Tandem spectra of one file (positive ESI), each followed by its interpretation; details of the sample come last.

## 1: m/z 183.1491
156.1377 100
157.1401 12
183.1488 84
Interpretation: Likely formula C10H18N2O ([M+H]+, ion C10H19N2O+). This scan alone may not settle the call. RT = 3.0 min.
Peak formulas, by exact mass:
  183.1488 = precursor
  156.1377 = C9H18NO+ (loss of HCN)

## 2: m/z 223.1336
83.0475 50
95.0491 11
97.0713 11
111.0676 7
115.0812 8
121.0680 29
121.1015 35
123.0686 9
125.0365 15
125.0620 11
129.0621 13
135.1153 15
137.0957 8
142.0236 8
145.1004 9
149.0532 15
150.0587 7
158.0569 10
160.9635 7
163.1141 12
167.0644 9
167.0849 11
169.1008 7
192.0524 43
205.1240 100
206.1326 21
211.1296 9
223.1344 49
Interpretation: Ion formula probably C13H19O3+. Much of the strong signal is not assigned to this ion. RT = 2.9 min

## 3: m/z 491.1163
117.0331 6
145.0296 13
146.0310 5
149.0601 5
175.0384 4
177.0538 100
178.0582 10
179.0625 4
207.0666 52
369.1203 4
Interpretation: Ion formula probably C23H23O12+. This scan alone may not settle the call. RT = 2.9 min.
Peak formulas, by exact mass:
  177.0538 = C10H9O3+
  175.0384 = C10H7O3+
  149.0601 = C9H9O2+
  117.0331 = C8H5O+

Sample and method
Species: Citrus sinensis
Acquired on: maXis 4G
Extract: ethanol (100%)
Material: leaf
Dataset: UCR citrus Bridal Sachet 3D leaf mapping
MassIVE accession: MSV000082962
